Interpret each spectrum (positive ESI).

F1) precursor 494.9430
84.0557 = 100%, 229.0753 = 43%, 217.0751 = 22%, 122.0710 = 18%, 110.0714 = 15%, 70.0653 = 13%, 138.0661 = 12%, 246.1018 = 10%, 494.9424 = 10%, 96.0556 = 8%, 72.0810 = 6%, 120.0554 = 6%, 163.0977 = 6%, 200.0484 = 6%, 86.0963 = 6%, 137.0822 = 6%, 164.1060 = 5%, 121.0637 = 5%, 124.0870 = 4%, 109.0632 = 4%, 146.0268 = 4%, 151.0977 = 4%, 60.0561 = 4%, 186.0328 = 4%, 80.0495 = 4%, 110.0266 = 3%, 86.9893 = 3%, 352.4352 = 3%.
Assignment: Fragments with one fitting formula: 163.0977 C8H11N4+, 138.0661 C6H8N3O+, 137.0822 C6H9N4+, 122.0710 C6H8N3+, 120.0554 C6H6N3+, 110.0714 C5H8N3+, 96.0556 C4H6N3+, 86.0963 C5H12N+, 84.0557 C3H6N3+, 72.0810 C4H10N+, 70.0653 C4H8N+. Retention time: 2.7 min.

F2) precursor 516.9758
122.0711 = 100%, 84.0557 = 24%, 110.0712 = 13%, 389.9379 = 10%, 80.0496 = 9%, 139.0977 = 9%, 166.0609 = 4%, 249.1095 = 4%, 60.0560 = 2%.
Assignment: Fragments with one fitting formula: 139.0977 C6H11N4+, 122.0711 C6H8N3+, 110.0712 C5H8N3+, 84.0557 C3H6N3+, 80.0496 C5H6N+. Retention time: 2.7 min.

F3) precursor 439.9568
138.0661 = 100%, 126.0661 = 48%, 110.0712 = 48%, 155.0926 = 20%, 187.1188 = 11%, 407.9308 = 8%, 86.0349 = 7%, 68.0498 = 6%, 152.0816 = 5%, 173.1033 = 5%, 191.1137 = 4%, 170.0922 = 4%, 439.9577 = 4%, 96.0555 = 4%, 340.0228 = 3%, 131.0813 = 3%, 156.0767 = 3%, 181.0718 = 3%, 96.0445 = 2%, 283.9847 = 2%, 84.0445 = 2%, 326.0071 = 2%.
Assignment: Fragments with one fitting formula: 155.0926 C6H11N4O+, 152.0816 C7H10N3O+, 138.0661 C6H8N3O+, 126.0661 C5H8N3O+, 110.0712 C5H8N3+, 68.0498 C4H6N+. Possible markers: 110.0712 (histidine immonium). Retention time: 2.7 min.

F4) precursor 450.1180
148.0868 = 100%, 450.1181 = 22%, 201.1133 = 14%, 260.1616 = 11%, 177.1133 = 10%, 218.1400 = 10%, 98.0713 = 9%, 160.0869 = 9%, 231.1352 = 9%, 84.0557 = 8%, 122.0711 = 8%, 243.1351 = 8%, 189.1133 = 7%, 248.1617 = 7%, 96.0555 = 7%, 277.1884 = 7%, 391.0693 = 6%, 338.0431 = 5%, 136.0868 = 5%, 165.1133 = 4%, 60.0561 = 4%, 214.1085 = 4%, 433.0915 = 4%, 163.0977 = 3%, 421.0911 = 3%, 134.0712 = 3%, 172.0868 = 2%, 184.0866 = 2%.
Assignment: Fragments with one fitting formula: 160.0869 C9H10N3+, 148.0868 C8H10N3+, 122.0711 C6H8N3+, 98.0713 C4H8N3+, 96.0555 C4H6N3+, 84.0557 C3H6N3+. Candidate ion formulas, none certain: C17H20N7O6S+ (score 0.19, explains 96%). Retention time: 2.7 min.

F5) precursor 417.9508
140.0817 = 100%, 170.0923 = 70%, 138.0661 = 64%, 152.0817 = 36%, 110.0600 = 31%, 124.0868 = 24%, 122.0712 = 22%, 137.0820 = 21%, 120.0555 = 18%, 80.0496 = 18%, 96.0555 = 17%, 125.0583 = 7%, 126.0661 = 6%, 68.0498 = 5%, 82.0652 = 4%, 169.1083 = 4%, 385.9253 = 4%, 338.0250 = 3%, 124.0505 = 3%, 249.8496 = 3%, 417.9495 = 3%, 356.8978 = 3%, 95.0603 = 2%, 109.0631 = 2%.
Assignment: Ion C12H14Br2N5O2+, likely [M+H]+ of C12H13Br2N5O2; structure open. Retention time: 2.7 min.
Annotated peaks: 68.0498 C4H6N+; 80.0496 C5H6N+; 82.0652 C5H8N+; 96.0555 C4H6N3+; 110.0600 C6H8NO+; 120.0555 C6H6N3+; 122.0712 C6H8N3+; 124.0868 C6H10N3+; 126.0661 C5H8N3O+; 137.0820 C6H9N4+; 138.0661 C6H8N3O+; 140.0817 C6H10N3O+; 152.0817 C7H10N3O+; 170.0923 C7H12N3O2+; 417.9495 precursor
Chance of each structure for C12H13Br2N5O2 [M+H]+: CN1C(=O)C(=CCCNC(=O)c2cc(Br)c(Br)[nH]2)N=C1N (0.28); other (0.72)

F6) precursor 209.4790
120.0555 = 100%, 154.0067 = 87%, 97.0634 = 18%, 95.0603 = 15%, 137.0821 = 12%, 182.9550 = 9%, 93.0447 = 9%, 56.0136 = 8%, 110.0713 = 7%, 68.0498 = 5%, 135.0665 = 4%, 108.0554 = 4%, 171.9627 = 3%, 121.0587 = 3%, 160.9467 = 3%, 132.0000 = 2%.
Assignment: No confident match or formula. Retention time: 2.7 min.

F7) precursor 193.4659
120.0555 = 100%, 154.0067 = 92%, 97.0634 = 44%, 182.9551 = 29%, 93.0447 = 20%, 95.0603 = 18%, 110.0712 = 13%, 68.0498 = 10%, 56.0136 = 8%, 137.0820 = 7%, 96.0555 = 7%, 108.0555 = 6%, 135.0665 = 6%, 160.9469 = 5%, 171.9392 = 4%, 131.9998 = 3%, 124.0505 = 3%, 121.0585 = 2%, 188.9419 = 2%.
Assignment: Unknown. Retention time: 2.7 min.

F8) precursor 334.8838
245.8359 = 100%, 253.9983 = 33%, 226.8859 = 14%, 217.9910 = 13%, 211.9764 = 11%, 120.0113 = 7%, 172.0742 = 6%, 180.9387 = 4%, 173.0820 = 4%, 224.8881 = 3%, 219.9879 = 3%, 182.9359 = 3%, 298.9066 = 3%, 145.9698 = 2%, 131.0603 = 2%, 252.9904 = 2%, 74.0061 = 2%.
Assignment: Likely inorganic or metal-containing ion. Retention time: 2.7 min.

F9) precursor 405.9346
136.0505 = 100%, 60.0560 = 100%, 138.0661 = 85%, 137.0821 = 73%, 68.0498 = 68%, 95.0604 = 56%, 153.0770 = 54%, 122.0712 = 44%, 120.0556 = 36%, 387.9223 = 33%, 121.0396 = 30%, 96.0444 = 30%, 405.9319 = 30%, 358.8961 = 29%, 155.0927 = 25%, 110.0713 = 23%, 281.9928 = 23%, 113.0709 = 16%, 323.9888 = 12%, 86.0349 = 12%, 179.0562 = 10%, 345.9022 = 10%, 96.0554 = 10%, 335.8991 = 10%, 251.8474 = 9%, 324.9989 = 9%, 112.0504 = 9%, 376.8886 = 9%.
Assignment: Fragments with one fitting formula: 155.0927 C6H11N4O+, 153.0770 C6H9N4O+, 138.0661 C6H8N3O+, 137.0821 C6H9N4+, 122.0712 C6H8N3+, 120.0556 C6H6N3+, 113.0709 C5H9N2O+, 112.0504 C4H6N3O+, 110.0713 C5H8N3+, 96.0554 C4H6N3+, 96.0444 C5H6NO+, 95.0604 C5H7N2+, 68.0498 C4H6N+. Possible markers: 110.0713 (histidine immonium). Retention time: 2.7 min.

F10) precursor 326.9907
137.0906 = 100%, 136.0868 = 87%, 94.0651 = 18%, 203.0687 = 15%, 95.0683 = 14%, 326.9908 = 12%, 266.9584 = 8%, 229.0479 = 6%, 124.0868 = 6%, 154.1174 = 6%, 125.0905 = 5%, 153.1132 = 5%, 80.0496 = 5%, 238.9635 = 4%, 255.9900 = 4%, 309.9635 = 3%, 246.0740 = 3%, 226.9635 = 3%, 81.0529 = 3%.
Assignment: Fragments with one fitting formula: 124.0868 C6H10N3+, 94.0651 C6H8N+. Retention time: 2.7 min.

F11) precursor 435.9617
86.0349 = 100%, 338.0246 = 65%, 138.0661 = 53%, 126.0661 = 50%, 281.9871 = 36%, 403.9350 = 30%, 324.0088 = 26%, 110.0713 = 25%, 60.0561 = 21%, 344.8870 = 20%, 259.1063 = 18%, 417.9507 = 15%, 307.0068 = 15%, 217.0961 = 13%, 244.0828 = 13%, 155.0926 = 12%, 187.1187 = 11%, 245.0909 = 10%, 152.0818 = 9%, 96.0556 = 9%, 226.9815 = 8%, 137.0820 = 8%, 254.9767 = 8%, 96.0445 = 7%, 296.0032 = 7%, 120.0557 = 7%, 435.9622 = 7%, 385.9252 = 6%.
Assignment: Best ion formula, uncertain: C12H16Br2N5O3+. Another ion of the same compound would help confirm this. Retention time: 2.7 min.
Annotated peaks: 96.0445 C5H6NO+; 96.0556 C4H6N3+; 110.0713 C5H8N3+; 120.0557 C6H6N3+; 126.0661 C5H8N3O+; 137.0820 C6H9N4+; 138.0661 C6H8N3O+; 152.0818 C7H10N3O+; 155.0926 C6H11N4O+; 187.1187 C7H15N4O2+; 226.9815 C8H8BrN2O+; 254.9767 C9H8BrN2O2+ loss of C3H8BrN3O; 281.9871 C10H9BrN3O2+ loss of C2H7BrN2O; 296.0032 C11H11BrN3O2+ loss of CH5BrN2O; 307.0068 C11H10BrN5O+•; 324.0088 C11H11BrN5O2+ loss of CH5BrO; 338.0246 C12H13BrN5O2+ loss of H3BrO; 344.8870 C10H7Br2N2O2+ loss of C2H9N3O; 385.9252 C11H10Br2N5O+ loss of CH6O2; 403.9350 C11H12Br2N5O2+ loss of CH4O; 417.9507 C12H14Br2N5O2+ loss of H2O; 435.9622 precursor

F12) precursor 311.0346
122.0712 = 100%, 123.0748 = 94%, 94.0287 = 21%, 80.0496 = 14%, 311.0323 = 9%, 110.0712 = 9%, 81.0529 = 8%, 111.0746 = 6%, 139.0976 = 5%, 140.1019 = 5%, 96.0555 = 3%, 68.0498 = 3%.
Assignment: Fragments with one fitting formula: 110.0712 C5H8N3+, 94.0287 C5H4NO+, 80.0496 C5H6N+. Retention time: 2.8 min.

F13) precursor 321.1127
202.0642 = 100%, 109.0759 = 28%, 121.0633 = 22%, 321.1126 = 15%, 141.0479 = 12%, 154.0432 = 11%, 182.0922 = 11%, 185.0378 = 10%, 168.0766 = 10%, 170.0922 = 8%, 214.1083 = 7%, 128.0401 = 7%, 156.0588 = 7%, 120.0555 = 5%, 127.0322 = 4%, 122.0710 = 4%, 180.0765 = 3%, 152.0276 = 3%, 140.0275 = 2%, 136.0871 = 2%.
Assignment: Fragments with one fitting formula: 168.0766 C7H10N3O2+, 120.0555 C6H6N3+, 109.0759 C6H9N2+. Candidate ion formulas, none certain: C13H17N6O2S+ (score 0.11, explains 100%). Retention time: 2.8 min.

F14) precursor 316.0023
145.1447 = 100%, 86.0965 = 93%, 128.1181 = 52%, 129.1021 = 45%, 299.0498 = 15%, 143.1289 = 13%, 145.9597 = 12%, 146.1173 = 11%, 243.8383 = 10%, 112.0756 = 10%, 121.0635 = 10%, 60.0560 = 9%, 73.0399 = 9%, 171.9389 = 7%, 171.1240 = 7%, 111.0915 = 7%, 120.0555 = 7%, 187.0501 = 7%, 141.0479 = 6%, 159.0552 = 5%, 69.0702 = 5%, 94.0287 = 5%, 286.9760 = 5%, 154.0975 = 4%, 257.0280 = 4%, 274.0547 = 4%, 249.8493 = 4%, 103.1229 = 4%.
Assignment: Fragments with one fitting formula: 112.0756 C6H10NO+, 111.0915 C6H11N2+, 86.0965 C5H12N+, 73.0399 C2H5N2O+, 69.0702 C5H9+. Possible markers: 86.0965 (leucine or isoleucine immonium). Retention time: 2.8 min.

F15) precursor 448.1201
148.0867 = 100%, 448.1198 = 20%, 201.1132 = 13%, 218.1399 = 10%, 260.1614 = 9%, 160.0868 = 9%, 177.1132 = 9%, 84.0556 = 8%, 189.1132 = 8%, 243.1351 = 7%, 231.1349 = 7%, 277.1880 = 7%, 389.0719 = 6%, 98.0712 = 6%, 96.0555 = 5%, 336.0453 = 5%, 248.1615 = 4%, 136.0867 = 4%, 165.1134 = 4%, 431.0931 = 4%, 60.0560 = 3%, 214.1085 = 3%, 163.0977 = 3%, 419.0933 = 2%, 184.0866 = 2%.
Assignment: Ion C17H23BrN9O+, likely [M+H]+ of C17H22BrN9O; structure open. Retention time: 2.8 min.
Annotated peaks: 84.0556 C3H6N3+; 96.0555 C4H6N3+; 98.0712 C4H8N3+; 136.0867 C7H10N3+; 148.0867 C8H10N3+; 160.0868 C9H10N3+; 165.1134 C8H13N4+; 189.1132 C10H13N4+; 201.1132 C11H13N4+; 218.1399 C11H16N5+; 231.1349 C11H15N6+; 243.1351 C12H15N6+; 248.1615 C11H18N7+ loss of C6H5BrN2O; 260.1614 C12H18N7+ loss of C5H5BrN2O; 277.1880 C12H21N8+ loss of C5H2BrNO; 336.0453 C13H15BrN5O+ loss of C4H8N4; 389.0719 C16H18BrN6O+ loss of CH5N3; 448.1198 precursor
Chance of each structure for C17H22BrN9O [M+H]+: NCC1C(CNC(=O)c2cc(Br)c[nH]2)C(c2cnc(N)[nH]2)C1c1cnc(N)[nH]1 (in silico) (0.11); NCC1C(c2cnc(N)[nH]2)C(CNC(=O)c2cc(Br)c[nH]2)C1c1cnc(N)[nH]1 (in silico) (0.03); other (0.86)

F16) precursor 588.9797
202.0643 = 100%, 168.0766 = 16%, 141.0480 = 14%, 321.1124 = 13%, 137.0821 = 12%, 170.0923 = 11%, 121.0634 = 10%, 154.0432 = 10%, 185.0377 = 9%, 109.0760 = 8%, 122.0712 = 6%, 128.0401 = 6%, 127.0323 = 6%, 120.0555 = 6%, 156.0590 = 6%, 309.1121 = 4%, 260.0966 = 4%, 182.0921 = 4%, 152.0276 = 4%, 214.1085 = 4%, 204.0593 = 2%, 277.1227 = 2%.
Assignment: Fragments with one fitting formula: 170.0923 C7H12N3O2+, 168.0766 C7H10N3O2+, 137.0821 C6H9N4+, 122.0712 C6H8N3+, 120.0555 C6H6N3+, 109.0760 C6H9N2+. Retention time: 2.8 min.

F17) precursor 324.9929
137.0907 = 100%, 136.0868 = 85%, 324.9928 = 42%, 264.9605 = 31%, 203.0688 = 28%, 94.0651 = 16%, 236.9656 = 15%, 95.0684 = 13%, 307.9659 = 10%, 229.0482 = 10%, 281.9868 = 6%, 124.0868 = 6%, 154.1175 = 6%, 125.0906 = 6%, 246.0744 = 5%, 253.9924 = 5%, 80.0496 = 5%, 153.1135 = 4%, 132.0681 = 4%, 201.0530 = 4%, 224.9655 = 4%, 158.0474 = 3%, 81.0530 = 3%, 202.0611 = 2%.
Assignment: Best ion formula, uncertain: C11H10BrN4O3+. A better scan would help confirm this. Retention time: 2.8 min.

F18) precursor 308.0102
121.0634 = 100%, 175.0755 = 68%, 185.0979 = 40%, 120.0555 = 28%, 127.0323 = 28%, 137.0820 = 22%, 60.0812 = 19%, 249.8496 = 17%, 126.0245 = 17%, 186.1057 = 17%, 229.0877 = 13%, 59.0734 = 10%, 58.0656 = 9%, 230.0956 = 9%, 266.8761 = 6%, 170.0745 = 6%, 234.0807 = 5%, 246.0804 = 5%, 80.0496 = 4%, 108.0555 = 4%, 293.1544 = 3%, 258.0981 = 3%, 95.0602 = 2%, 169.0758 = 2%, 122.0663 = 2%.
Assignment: Fragments with one fitting formula: 60.0812 C3H10N+, 58.0656 C3H8N+. Retention time: 2.8 min.

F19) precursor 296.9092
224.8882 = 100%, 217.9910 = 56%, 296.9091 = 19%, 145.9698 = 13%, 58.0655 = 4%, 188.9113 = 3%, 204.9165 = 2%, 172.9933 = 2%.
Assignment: Likely inorganic or metal-containing ion. Retention time: 2.8 min.

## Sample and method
Source given for the study: environmental samples
Instrument: Q Exactive
Method: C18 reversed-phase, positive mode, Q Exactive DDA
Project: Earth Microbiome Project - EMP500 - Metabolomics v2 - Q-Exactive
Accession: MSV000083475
